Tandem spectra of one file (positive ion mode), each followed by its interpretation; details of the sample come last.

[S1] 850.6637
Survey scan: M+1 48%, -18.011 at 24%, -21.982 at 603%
strong (>30%): 850.669 [C48H94NNaO7P+ precursor] 791.594 [C45H85NaO7P+ (C3H9N lost)] 667.612 [C40H85NaO3P+ (C8H9NO4 lost)] 184.073 146.981 [C2H5NaO4P+]
medium (5-30%): 709.611 645.617 86.097 [C5H12N+] 85.102 [C6H13+]
weak (<5%): 666.616 [C43H81NNaO2+ (C5H13O5P lost)] 185.077 97.102 [C7H13+]
Result: Ion formula probably C48H94NNaO7P+. This ion alone may not settle the call. Observed at 812 s. Energy setting: 25.

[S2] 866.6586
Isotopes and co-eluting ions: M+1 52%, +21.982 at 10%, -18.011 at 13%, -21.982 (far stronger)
strong (>30%): 866.659 [C48H94NNaO8P+ precursor] 807.585 683.593 [C43H80NaO4+ (C5H14NO4P lost)] 661.611 184.073 146.981 [C2H5NaO4P+]
medium (5-30%): 86.097 [C5H12N+]
Result: Probably PC 40:1, C48H94NO8P, as [M+Na]+. This ion alone may not settle the call. Observed at 819 s. Energy setting: 25.

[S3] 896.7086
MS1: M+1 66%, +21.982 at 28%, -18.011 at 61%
strong (>30%): 184.073 [C5H15NO4P+]
medium (5-30%): 896.709 [C52H99NO8P+ precursor]
Result: Probably PC 44:3, C52H98NO8P, as [M+H]+. Observed at 821 s. Energy setting: 25.

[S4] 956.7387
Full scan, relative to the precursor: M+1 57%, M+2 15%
strong (>30%): 264.268 [C18H34N+]
medium (5-30%): 956.740 [C54H102NO12+ precursor] 632.633 [C42H82NO2+] 616.638 [C42H82NO+] 614.623 [C42H80NO+] 282.279 [C18H36NO+] 252.268 [C17H34N+]
Result: Tentatively the lipid Hex2Cer 42:1;O2 (C54H103NO13, [M+H-H2O]+). Observed at 815 s. Energy setting: 25.

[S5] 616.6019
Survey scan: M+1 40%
strong (>30%): 262.252 [C18H32N+]
medium (5-30%): 280.263 [C18H34NO+] 265.271 264.268 [C18H34N+] 250.252 [C17H32N+]
Result: Tentatively the lipid Cer 41:2;O2 (C41H79NO3, [M+H-H2O]+). Observed at 824 s. Energy setting: 25.

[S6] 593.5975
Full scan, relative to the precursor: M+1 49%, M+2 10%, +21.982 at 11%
strong (>30%): 327.336 [C20H43N2O+] 310.310 [C20H40NO+] 309.326 [C20H41N2+]
medium (5-30%): 593.598 [C38H77N2O2+ precursor]
Result: [M+H]+ of C38H76N2O2; probably CCCCCCCCCCCCCCCCCC(=O)NCCNC(=O)CCCCCCCCCCCCCCCCC or a near isomer. Class: Fatty Acyls. Observed at 812 s. Energy setting: 25.
Candidates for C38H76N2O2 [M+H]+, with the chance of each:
- 0.74 CCCCCCCCCCCCCCCCCC(=O)NCCNC(=O)CCCCCCCCCCCCCCCCC
- 0.26 something else

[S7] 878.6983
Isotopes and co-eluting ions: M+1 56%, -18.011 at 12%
strong (>30%): 184.073 [C5H15NO4P+]
medium (5-30%): 878.705 [C52H97NO7P+ precursor]
Result: C52H97NO7P+; most likely C52H96NO7P as [M+H]+. No structure assigned. Class: Glycerophospholipids. Observed at 818 s. Energy setting: 25.

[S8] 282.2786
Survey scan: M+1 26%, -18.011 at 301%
strong (>30%): 282.278 [C18H36NO+ precursor]
medium (5-30%): 265.252 247.241 [C18H31+ (H2O + NH3 lost)]
weak (<5%): 264.268 [C18H34N+ (H2O lost)] 252.269 [C17H34N+ (CH2O lost)] 163.148 149.132 [C11H17+ (C7H19NO lost)] 135.117 [C10H15+ (C8H21NO lost)] 123.117 [C9H15+ (C9H21NO lost)] 121.101 [C9H13+ (C9H23NO lost)] 114.091 [C6H12NO+ (C12H24 lost)] 111.117 [C8H15+ (C10H21NO lost)] 109.101 [C8H13+ (C10H23NO lost)] 100.076 [C5H10NO+ (C13H26 lost)] 97.101 [C7H13+ (C11H23NO lost)] 95.086 [C7H11+ (C11H25NO lost)] 83.086 [C6H11+ (C12H25NO lost)] 81.070 [C6H9+]
Result: Tentatively the lipid FA 18:1 amide (C18H35NO, [M+H]+). Observed at 819 s. Energy setting: 25.

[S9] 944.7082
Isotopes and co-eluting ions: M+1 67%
strong (>30%): 184.073 [C5H15NO4P+]
medium (5-30%): 944.713 [C56H99NO8P+ precursor]
weak (<5%): 86.097 [C5H12N+]
Result: C56H99NO8P+; most likely C56H98NO8P as [M+H]+. No structure assigned. Class: Glycerophospholipids. Observed at 813 s. Energy setting: 25.

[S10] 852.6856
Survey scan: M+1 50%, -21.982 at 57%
strong (>30%): 852.688 [C50H95NO7P+ precursor] 184.073 [C5H15NO4P+]
Result: C50H95NO7P+; most likely C50H94NO7P as [M+H]+. No structure assigned. Class: Glycerophospholipids. Observed at 819 s. Energy setting: 25.

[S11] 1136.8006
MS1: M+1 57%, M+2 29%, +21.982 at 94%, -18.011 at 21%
strong (>30%): 632.632 264.268 [C18H34N+]
medium (5-30%): 1118.786 614.622 282.279 [C18H36NO+] 252.268 [C17H34N+]
weak (<5%): 956.744 794.694
Result: C60H114NO18+; most likely C60H113NO18 as [M+H]+. No structure assigned. Class: Sphingolipids. Observed at 816 s. Energy setting: 25.
Candidates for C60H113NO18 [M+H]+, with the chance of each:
- 0.22 CCCCCCCCCCCCCC=CC(O)C(COC1OC(CO)C(OC2OC(CO)C(OC3OC(CO)C(O)C(O)C3O)C(O)C2O)C(O)C1O)NC(=O)CCCCCCCCCCCCCCCCCCCCCCC
- 0.11 CCCCCCCCCCCCCC=CC(O)C(COC1OC(CO)C(O)C(OC2OC(CO)C(O)C(O)C2O)C1OC1OC(CO)C(O)C(O)C1O)NC(=O)CCCCCCCCCCCCCCCCCCCCCCC
- 0.09 CCCCCCCCCCCCCC=CC(O)C(COC1OC(COC2OC(CO)C(OC3OC(CO)C(O)C(O)C3O)C(O)C2O)C(O)C(O)C1O)NC(=O)CCCCCCCCCCCCCCCCCCCCCCC
- 0.08 iGb3Cer d18:1/24:0, CCCCCCCCCCCCCC=CC(O)C(COC1OC(CO)C(OC2OC(CO)C(O)C(OC3OC(CO)C(O)C(O)C3O)C2O)C(O)C1O)NC(=O)CCCCCCCCCCCCCCCCCCCCCCC
- 0.50 something else

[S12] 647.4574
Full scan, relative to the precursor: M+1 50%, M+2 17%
strong (>30%): 647.457 [C42H64O3P+ precursor]
medium (5-30%): 441.291
weak (<5%): 591.394 403.238 385.229 347.176 [C20H28O3P+] 291.113 265.271 264.268 189.164 [C14H21+] 147.117 [C11H15+]
Result: Tentatively Irgafos 168, CC(C)(C)c1ccc(OP(Oc2ccc(C(C)(C)C)cc2C(C)(C)C)Oc2ccc(C(C)(C)C)cc2C(C)(C)C)c(C(C)(C)C)c1 or a related isomer (C42H63O3P, [M+H]+). Class: Benzene and substituted derivatives. Observed at 822 s. Energy setting: 25.
Candidates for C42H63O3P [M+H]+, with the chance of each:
- 0.31 Irgafos 168, CC(C)(C)c1ccc(OP(Oc2ccc(C(C)(C)C)cc2C(C)(C)C)Oc2ccc(C(C)(C)C)cc2C(C)(C)C)c(C(C)(C)C)c1
- 0.07 tris(3,5-ditert-butylphenyl) phosphite, CC(C)(C)c1cc(OP(Oc2cc(C(C)(C)C)cc(C(C)(C)C)c2)Oc2cc(C(C)(C)C)cc(C(C)(C)C)c2)cc(C(C)(C)C)c1
- 0.62 something else

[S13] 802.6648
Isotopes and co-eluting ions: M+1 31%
strong (>30%): 184.073 [C5H15NO4P+]
Result: Probably PC O-38:1, C46H92NO7P, as [M+H]+. Observed at 821 s. Energy setting: 25.

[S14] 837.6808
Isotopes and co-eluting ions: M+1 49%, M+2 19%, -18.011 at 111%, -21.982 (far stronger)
strong (>30%): 837.679 [C47H95N2NaO6P+ precursor] 778.607 [C44H86NNaO6P+ (C3H9N lost)] 654.615 [C42H81NNaO2+ (C5H14NO4P lost)]
medium (5-30%): 146.982 [C2H5NaO4P+] 86.096 [C5H12N+]
Result: Probably SM 42:1;O2, C47H95N2O6P, as [M+Na]+. Observed at 823 s. Energy setting: 25.

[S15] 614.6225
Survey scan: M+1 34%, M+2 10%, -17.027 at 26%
strong (>30%): 264.268 [C18H34N+]
medium (5-30%): 614.623 [C42H80NO+ precursor]
Result: Probably Cer 42:1;O2, C42H83NO3, as [M+H-2H2O]+. Observed at 820 s. Energy setting: 25.

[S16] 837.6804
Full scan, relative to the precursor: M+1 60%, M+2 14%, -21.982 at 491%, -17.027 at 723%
strong (>30%): 778.606 654.615 [C42H81NNaO2+ (C5H14NO4P lost)]
medium (5-30%): 184.073 146.982 [C2H5NaO4P+] 86.096 [C5H12N+]
Result: Probably SM 42:1;O2, C47H95N2O6P, as [M+Na]+. Observed at 816 s. Energy setting: 25.

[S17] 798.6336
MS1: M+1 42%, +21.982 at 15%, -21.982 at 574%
strong (>30%): 798.637 [C44H90NNaO7P+ precursor] 739.562 [C41H81NaO7P+ (C3H9N lost)] 184.073
medium (5-30%): 615.569 [C39H76NaO3+ (C5H14NO4P lost)] 593.586 [C39H77O3+] 264.268 [C18H34N+] 146.982 [C2H5NaO4P+] 86.097 [C5H12N+] 85.102 [C6H13+]
weak (<5%): 618.619 [C41H80NO2+ (C3H10NaO5P lost)] 250.252 [C17H32N+]
Result: Ion formula probably C44H90NNaO7P+. Class: Glycerophospholipids. Observed at 812 s. Energy setting: 25.

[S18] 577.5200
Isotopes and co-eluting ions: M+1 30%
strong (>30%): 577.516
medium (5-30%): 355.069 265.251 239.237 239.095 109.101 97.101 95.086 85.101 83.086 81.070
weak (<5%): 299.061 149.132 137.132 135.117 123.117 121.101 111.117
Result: Low-mass fragments fit 137.132 C10H17+, 135.117 C10H15+, 123.117 C9H15+, 121.101 C9H13+, 111.117 C8H15+, 109.101 C8H13+, 97.101 C7H13+, 95.086 C7H11+, 85.101 C6H13+, 83.086 C6H11+, 81.070 C6H9+. Observed at 814 s. Energy setting: 25.

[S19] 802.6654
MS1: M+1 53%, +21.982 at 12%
strong (>30%): 184.073 [C5H15NO4P+]
Result: Probably PC O-38:1, C46H92NO7P, as [M+H]+. Observed at 814 s. Energy setting: 25.

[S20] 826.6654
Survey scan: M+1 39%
strong (>30%): 184.073 [C5H15NO4P+]
medium (5-30%): 826.673 [C48H93NO7P+ precursor] 767.609 643.618 [C47H79+ (CH14NO7P lost)] 86.097 [C5H12N+]
Result: C48H93NO7P+; most likely C48H92NO7P as [M+H]+. No structure assigned. A better scan would help confirm this. Observed at 821 s. Energy setting: 25.

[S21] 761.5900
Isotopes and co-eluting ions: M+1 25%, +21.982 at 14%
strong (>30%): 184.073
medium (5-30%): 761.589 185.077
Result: Probably PC 34:1, C42H82NO8P, as [M+H]+. What was isolated is the M+1 isotope of that ion. Observed at 816 s. Energy setting: 25.

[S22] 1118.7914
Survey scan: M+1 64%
strong (>30%): 264.268 [C18H34N+]
medium (5-30%): 1118.791 [C60H112NO17+ precursor] 632.633 [C42H82NO2+] 616.638 [C42H82NO+] 614.622 282.279 [C18H36NO+] 252.268 [C17H34N+]
Result: Tentatively CCCCCCCCCCCCCC=CC(O)C(COC1OC(CO)C(OC2OC(CO)C(OC3OC(CO)C(O)C(O)C3O)C(O)C2O)C(O)C1O)NC(=O)CCCCCCCCCCCCCCCCCCCCCCC or a related isomer (C60H113NO18, [M+H-H2O]+). Class: Sphingolipids. Observed at 812 s. Energy setting: 25.
Candidates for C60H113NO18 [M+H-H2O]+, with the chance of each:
- 0.25 CCCCCCCCCCCCCC=CC(O)C(COC1OC(CO)C(OC2OC(CO)C(OC3OC(CO)C(O)C(O)C3O)C(O)C2O)C(O)C1O)NC(=O)CCCCCCCCCCCCCCCCCCCCCCC
- 0.07 CCCCCCCCCCCCCC=CC(O)C(COC1OC(CO)C(O)C(OC2OC(CO)C(O)C(O)C2O)C1OC1OC(CO)C(O)C(O)C1O)NC(=O)CCCCCCCCCCCCCCCCCCCCCCC
- 0.06 CCCCCCCCCCCCCC=CC(O)C(COC1OC(COC2OC(CO)C(OC3OC(CO)C(O)C(O)C3O)C(O)C2O)C(O)C(O)C1O)NC(=O)CCCCCCCCCCCCCCCCCCCCCCC
- 0.06 iGb3Cer d18:1/24:0, CCCCCCCCCCCCCC=CC(O)C(COC1OC(CO)C(OC2OC(CO)C(O)C(OC3OC(CO)C(O)C(O)C3O)C2O)C(O)C1O)NC(=O)CCCCCCCCCCCCCCCCCCCCCCC
- 0.56 something else

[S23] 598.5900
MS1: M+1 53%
strong (>30%): 262.252 [C18H32N+]
medium (5-30%): 598.591 [C41H76NO+ precursor] 250.253 [C17H32N+]
weak (<5%): 264.268 [C18H34N+]
Result: C41H76NO+; most likely C41H79NO3 as [M+H-2H2O]+. No structure assigned. A better scan would help confirm this. Observed at 823 s. Energy setting: 25.

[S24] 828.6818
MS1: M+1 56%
strong (>30%): 184.073 [C5H15NO4P+]
medium (5-30%): 828.687 [C48H95NO7P+ precursor]
Result: C48H95NO7P+; most likely C48H94NO7P as [M+H]+. No structure assigned. A better scan would help confirm this. Observed at 824 s. Energy setting: 25.

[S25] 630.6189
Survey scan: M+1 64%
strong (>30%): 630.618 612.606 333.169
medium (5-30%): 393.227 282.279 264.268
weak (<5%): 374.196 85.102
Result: The ion is C42H80NO2+. A better scan would help confirm this. Observed at 824 s. Energy setting: 25.

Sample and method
Organism: Homo sapiens
MS platform: ABI Sciex 6600 TripleTOF
Sample: genotype: circLARP2 knockout; strain: PLC/PRF/5 (PLC) hepatocellular carcinoma cell line; material: Cultured cells; chromatography: HILIC; ACQUITY UPLC BEH Amide (100 x 2.1mm,1.7um)
Data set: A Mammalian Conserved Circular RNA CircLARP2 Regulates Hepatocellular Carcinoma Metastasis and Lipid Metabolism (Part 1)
